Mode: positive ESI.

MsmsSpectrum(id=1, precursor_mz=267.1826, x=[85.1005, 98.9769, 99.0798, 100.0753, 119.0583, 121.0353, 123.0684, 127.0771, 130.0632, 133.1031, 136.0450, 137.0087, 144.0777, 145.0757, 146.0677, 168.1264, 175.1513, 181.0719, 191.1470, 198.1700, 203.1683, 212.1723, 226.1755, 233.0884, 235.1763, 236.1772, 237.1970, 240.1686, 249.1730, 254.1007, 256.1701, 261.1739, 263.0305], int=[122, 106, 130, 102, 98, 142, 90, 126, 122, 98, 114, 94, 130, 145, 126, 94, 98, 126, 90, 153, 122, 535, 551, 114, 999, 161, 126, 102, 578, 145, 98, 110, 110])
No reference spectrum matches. No formula scored well. Mass differences fit H2O to 249.1730. By mass alone: 85.1005 C6H13+. It comes off at 4.0 min.

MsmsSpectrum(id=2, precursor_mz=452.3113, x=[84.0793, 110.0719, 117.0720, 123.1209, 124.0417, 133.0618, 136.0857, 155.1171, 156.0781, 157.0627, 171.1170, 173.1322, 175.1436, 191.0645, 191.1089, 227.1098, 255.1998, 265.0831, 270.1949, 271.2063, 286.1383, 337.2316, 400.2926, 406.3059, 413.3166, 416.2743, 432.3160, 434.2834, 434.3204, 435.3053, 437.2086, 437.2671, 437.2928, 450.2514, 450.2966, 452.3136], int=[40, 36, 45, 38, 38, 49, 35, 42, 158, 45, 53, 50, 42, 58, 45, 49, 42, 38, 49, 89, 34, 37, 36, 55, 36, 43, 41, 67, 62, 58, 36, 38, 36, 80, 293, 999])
Ion formula probably C24H42N3O5+. This scan alone may not settle the call. It comes off at 4.0 min.

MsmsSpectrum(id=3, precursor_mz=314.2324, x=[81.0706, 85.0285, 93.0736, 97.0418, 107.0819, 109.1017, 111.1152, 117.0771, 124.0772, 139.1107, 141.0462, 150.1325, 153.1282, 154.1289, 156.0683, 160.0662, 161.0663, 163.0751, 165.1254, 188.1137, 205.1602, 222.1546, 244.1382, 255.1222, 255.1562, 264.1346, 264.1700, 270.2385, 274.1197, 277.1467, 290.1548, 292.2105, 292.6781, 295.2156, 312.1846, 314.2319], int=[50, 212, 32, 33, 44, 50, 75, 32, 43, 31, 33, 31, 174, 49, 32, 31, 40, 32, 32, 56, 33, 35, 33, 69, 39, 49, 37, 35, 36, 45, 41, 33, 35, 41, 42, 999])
Ion formula probably C17H32NO4+. It comes off at 4.1 min.

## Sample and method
Species: Mus musculus
Instrument: maXis
Treatment: saline, Streptococcus
Material: cecum
Project: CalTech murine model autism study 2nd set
